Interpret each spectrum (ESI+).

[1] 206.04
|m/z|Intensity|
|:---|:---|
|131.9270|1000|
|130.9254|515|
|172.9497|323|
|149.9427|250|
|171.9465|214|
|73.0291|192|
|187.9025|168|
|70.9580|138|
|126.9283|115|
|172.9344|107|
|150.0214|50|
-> Likely inorganic or metal-containing ion. Estimated probability 0.80. Retention 2.6 min.

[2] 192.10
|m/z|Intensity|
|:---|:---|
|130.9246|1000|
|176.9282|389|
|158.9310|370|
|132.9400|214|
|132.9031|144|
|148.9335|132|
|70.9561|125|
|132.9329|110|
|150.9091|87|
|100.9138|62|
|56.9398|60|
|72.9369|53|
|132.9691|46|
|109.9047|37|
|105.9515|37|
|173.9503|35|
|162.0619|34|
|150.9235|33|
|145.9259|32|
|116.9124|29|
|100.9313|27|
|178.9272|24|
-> Likely inorganic or metal-containing ion. Estimated probability 0.80. Retention 2.6 min.

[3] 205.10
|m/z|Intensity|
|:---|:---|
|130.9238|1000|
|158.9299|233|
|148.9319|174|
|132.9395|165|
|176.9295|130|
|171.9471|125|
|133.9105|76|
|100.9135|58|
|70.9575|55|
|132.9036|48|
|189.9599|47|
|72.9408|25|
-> Likely inorganic or metal-containing ion. Estimated probability 0.80. Retention 2.6 min.

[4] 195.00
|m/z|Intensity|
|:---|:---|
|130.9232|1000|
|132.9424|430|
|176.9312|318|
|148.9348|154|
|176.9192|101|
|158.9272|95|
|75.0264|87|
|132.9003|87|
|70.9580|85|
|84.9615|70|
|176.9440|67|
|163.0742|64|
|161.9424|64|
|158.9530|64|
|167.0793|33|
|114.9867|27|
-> Likely inorganic or metal-containing ion. Estimated probability 0.80. Retention 2.6 min.

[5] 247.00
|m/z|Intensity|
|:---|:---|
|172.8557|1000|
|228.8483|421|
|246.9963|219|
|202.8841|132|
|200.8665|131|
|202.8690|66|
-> Likely inorganic or metal-containing ion. A better scan would help confirm this. Estimated probability 0.78. Retention 2.7 min.

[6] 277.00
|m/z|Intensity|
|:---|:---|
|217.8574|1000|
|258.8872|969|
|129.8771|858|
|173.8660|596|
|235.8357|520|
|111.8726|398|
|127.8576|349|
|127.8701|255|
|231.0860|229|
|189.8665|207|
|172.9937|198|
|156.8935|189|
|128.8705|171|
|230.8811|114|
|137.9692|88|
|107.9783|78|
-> Likely inorganic or metal-containing ion. Estimated probability 0.80. Retention 2.7 min.

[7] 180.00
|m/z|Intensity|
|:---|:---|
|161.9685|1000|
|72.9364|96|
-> Likely inorganic or metal-containing ion. A better scan would help confirm this. Estimated probability 0.78. Retention 2.7 min.

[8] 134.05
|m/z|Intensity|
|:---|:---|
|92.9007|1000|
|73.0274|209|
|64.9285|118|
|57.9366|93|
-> Likely inorganic or metal-containing ion. A better scan would help confirm this. Estimated probability 0.78. Retention 2.8 min.

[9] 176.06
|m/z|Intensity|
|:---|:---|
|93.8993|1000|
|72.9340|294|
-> Likely inorganic or metal-containing ion. A better scan would help confirm this. Estimated probability 0.78. Retention 2.9 min.

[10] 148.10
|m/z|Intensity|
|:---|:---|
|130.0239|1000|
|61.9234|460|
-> Likely inorganic or metal-containing ion. A better scan would help confirm this. Estimated probability 0.78. The spectrum may be mixed. Retention 2.9 min.

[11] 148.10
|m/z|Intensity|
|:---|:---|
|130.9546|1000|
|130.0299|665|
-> Likely inorganic or metal-containing ion. A better scan would help confirm this. Estimated probability 0.75. Retention 2.9 min.

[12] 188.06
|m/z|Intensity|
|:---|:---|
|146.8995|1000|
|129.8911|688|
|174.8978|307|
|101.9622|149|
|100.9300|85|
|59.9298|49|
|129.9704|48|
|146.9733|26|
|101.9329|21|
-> Likely inorganic or metal-containing ion. Estimated probability 0.80. The spectrum may be mixed. Retention 2.9 min.

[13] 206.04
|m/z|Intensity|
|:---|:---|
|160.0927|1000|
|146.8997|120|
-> Likely siloxane background ion. A better scan would help confirm this. Estimated probability 0.93. The spectrum may be mixed. Retention 2.9 min.

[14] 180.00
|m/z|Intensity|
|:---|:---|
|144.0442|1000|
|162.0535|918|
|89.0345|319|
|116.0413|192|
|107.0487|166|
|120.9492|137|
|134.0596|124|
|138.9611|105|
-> Likely inorganic or metal-containing ion. A better scan would help confirm this. Estimated probability 0.78. Retention 3.0 min.

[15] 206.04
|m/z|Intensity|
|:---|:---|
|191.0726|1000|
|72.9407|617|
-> Likely inorganic or metal-containing ion. A better scan would help confirm this. Estimated probability 0.78. Retention 3.0 min.

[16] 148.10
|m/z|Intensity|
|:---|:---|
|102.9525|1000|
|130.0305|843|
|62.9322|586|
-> Likely inorganic or metal-containing ion. A better scan would help confirm this. Estimated probability 0.78. Retention 3.0 min.

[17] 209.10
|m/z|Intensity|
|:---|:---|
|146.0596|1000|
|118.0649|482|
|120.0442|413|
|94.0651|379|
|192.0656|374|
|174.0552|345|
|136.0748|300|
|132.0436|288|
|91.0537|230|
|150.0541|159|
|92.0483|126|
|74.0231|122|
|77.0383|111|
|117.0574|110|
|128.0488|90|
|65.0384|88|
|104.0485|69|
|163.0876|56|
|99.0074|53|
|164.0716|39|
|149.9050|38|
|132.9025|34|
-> Likely inorganic or metal-containing ion. A better scan would help confirm this. Estimated probability 0.78. Retention 3.0 min.

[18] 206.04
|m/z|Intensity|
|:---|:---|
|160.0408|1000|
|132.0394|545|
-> Likely inorganic or metal-containing ion. A better scan would help confirm this. Estimated probability 0.78. Retention 3.0 min.

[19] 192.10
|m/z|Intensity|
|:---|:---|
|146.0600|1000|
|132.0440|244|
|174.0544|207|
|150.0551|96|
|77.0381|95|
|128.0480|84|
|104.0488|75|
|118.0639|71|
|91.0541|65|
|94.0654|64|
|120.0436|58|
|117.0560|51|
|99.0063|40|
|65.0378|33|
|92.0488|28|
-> No confident match or formula. Retention 3.0 min.

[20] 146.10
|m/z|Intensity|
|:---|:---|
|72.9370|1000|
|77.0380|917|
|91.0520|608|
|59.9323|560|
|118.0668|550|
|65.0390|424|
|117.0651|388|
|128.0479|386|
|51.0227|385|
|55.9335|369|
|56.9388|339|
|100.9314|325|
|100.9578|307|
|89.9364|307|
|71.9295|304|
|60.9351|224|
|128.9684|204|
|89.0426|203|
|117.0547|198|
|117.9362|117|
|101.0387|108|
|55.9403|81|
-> Likely inorganic or metal-containing ion. A better scan would help confirm this. Estimated probability 0.78. Retention 3.0 min.

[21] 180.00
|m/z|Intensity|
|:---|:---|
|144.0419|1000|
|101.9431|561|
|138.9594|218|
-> Likely inorganic or metal-containing ion. A better scan would help confirm this. Estimated probability 0.78. Retention 3.0 min.

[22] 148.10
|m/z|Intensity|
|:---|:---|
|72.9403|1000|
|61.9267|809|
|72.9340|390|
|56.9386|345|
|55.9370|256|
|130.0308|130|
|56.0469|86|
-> Likely inorganic or metal-containing ion. A better scan would help confirm this. Estimated probability 0.78. Retention 3.1 min.

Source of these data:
MS platform: ABI Sciex 5600 TripleTOF
This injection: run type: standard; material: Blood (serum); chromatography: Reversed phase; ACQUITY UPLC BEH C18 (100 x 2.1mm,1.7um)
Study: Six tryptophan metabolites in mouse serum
